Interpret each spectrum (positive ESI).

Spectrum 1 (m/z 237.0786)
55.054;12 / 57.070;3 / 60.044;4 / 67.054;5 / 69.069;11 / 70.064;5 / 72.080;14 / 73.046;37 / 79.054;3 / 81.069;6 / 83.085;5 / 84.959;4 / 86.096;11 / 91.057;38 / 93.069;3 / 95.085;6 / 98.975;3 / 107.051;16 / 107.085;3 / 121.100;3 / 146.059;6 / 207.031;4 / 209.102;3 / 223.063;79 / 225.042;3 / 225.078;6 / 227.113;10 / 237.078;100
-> Likely siloxane background ion. It comes off at 401 s.

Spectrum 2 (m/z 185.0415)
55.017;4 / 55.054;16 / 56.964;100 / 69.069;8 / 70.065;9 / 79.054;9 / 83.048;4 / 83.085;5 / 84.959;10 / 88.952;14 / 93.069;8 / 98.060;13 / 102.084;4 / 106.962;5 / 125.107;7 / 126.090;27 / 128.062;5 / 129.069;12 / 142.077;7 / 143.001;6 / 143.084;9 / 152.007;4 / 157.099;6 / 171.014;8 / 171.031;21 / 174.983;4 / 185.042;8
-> Tentative composition C6H10NaO5+. The call may need more than this one scan. Some main peaks are unassigned, so the spectrum may be mixed. It comes off at 400 s.

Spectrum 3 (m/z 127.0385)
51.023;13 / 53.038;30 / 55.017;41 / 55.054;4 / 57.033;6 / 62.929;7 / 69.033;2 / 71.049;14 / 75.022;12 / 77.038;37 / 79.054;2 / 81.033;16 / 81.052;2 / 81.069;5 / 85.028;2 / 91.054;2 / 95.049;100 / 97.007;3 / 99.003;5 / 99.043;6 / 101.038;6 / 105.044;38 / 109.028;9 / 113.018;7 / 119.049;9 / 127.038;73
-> The ion is C6H7O3+. It comes off at 398 s.

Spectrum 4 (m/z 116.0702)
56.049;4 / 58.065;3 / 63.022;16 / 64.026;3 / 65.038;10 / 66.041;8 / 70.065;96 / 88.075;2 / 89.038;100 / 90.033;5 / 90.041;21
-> The ion is C5H10NO2+. It comes off at 399 s.

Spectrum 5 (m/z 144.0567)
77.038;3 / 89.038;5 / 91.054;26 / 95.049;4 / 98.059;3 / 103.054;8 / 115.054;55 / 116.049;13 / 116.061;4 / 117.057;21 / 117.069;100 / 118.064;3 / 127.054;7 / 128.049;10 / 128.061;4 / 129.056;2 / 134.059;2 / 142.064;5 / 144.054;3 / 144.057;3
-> By mass alone: 127.054 C10H7+, 116.049 C8H6N+, 115.054 C9H7+, 103.054 C8H7+, 91.054 C7H7+. It comes off at 399 s.

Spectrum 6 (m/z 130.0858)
55.054;14 C4H7+ / 56.049;11 C3H6N+ / 72.080;4 C4H10N+ / 77.038;22 C6H5+ / 84.044;20 C4H6NO+ / 84.080;60 C5H10N+ / 95.048;43 C6H7O+ / 102.046;5 / 103.053;100 / 105.044;16 / 128.049;14 / 130.086;6 C6H12NO2+ precursor
-> Likely formula C6H11NO2 ([M+H]+, ion C6H12NO2+). It comes off at 399 s.

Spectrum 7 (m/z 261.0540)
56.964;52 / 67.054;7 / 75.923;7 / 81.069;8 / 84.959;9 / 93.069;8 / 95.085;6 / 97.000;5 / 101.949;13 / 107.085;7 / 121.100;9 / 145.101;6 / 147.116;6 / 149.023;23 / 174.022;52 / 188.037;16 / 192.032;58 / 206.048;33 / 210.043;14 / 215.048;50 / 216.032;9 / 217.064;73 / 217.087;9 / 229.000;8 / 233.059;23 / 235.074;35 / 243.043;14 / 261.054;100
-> Reads as calcium adduct ion (CaC11H13N2O3+). It comes off at 399 s.

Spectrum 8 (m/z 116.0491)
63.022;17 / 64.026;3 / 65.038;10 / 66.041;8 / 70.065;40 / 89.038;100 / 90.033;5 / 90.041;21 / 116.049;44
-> Precursor loses HCN to 89.038. By mass alone: 89.038 C7H5+, 63.022 C5H3+. It comes off at 398 s.

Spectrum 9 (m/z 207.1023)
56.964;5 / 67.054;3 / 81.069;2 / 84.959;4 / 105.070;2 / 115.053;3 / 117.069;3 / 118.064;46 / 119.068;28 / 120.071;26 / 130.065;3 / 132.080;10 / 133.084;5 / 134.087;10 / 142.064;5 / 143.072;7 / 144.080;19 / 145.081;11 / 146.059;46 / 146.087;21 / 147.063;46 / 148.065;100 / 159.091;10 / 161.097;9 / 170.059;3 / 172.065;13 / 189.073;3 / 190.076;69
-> Precursor loses NH3 to 190.076, H2O + NH3 to 172.065. By mass alone: 144.080 C10H10N+, 132.080 C9H10N+. It comes off at 398 s.

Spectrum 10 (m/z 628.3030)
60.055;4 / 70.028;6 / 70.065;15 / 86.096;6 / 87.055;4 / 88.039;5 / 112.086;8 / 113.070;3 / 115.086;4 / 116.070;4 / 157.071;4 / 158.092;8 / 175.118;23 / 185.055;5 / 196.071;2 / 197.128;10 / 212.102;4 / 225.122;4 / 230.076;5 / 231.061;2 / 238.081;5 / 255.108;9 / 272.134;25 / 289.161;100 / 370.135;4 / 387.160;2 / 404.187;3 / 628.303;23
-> By mass alone: 158.092 C6H12N3O2+, 112.086 C5H10N3+, 86.096 C5H12N+, 70.065 C4H8N+, 70.028 C3H4NO+. It comes off at 400 s.

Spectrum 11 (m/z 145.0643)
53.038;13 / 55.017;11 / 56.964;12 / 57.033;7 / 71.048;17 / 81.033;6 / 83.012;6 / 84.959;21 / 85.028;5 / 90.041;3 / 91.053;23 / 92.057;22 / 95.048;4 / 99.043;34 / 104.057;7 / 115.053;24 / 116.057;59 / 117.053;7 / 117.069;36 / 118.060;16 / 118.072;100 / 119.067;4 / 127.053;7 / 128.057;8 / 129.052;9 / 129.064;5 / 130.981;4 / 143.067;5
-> The ion is C10H9O+. It comes off at 398 s.

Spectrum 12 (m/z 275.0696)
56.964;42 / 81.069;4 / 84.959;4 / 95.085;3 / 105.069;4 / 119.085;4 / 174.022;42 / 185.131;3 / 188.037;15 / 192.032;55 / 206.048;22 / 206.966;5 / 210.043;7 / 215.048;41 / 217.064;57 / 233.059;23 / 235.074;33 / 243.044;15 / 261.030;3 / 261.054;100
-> Reads as calcium adduct ion (CaC12H15N2O3+). It comes off at 400 s.

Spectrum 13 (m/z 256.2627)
55.054;2 C4H7+ / 56.964;3 / 57.069;22 C4H9+ / 69.069;5 C5H9+ / 70.064;3 C4H8N+ / 71.085;7 C5H11+ / 74.059;5 C3H8NO+ / 83.085;2 C6H11+ / 84.044;2 / 84.080;3 C5H10N+ / 84.959;6 / 85.100;3 C6H13+ / 88.075;21 C4H10NO+ / 102.090;13 C5H12NO+ / 116.106;5 C6H14NO+ / 130.122;2 C7H16NO+ / 136.044;2 / 144.080;3 / 214.932;3 / 227.020;2 / 229.001;6 / 256.262;100 C16H34NO+ precursor
-> Likely Palmitamide, CCCCCCCCCCCCCCCC(N)=O or a close isomer (C16H33NO, [M+H]+). Likely class: Fatty Acyls. It comes off at 401 s.
Chance of each structure for C16H33NO [M+H]+: Palmitamide, CCCCCCCCCCCCCCCC(N)=O 84%; none of these 16%

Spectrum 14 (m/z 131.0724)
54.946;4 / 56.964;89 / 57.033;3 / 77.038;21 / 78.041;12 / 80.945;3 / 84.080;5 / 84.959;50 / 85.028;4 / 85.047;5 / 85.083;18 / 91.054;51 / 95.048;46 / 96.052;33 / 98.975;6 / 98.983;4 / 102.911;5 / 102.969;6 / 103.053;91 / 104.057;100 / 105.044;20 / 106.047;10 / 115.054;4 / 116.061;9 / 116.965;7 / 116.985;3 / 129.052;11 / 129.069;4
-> By mass alone: 103.053 C8H7+, 91.054 C7H7+, 77.038 C6H5+. It comes off at 398 s.

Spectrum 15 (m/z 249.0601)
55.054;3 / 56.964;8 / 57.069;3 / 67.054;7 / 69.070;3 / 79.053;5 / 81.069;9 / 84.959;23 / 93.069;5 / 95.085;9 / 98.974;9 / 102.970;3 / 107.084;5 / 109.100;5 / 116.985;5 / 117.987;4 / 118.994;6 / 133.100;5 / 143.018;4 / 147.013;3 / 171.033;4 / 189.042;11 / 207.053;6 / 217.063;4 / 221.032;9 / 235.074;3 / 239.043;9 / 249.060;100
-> By mass alone: 57.069 C4H9+, 55.054 C4H7+. It comes off at 401 s.

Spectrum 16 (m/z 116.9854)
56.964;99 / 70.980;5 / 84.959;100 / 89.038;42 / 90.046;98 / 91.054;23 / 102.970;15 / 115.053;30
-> Likely inorganic or metal-containing ion. It comes off at 400 s.

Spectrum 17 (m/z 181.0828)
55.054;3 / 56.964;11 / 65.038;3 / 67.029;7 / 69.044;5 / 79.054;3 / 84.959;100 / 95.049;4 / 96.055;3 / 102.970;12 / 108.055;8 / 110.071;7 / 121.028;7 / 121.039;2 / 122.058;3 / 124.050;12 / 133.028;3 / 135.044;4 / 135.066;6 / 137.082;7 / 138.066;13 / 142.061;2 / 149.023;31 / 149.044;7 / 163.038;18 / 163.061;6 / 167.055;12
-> Tentative composition C8H14NaO3+. The call may need more than this one scan. Some main peaks are unassigned, so the spectrum may be mixed. It comes off at 400 s.

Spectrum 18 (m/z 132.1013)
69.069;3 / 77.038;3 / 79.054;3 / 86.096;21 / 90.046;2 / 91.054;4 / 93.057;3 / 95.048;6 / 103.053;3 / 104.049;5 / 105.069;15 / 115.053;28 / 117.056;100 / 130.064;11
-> The ion is C6H14NO2+. May be an in-source fragment. It comes off at 400 s.

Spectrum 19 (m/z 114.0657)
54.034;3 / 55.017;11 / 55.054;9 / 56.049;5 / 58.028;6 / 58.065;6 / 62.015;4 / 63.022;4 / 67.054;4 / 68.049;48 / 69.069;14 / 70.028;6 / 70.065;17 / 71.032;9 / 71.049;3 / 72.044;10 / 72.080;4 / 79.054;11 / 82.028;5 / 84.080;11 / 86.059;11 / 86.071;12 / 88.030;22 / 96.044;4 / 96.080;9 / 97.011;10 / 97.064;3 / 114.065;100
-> Likely formula C4H7N3O ([M+H]+, ion C4H8N3O+). It comes off at 401 s.

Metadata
Organism: Homo sapiens
Instrument: Orbitrap Fusion Lumos
Study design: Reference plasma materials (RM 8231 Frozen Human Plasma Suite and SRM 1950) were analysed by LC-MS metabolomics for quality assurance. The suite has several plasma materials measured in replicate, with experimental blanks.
Run details: extract: cold ethanol protein precipitation; group: suite 3 material C; method: C18 HSS T3, positive mode; material: plasma (NIST RM 8231 suite)
Study: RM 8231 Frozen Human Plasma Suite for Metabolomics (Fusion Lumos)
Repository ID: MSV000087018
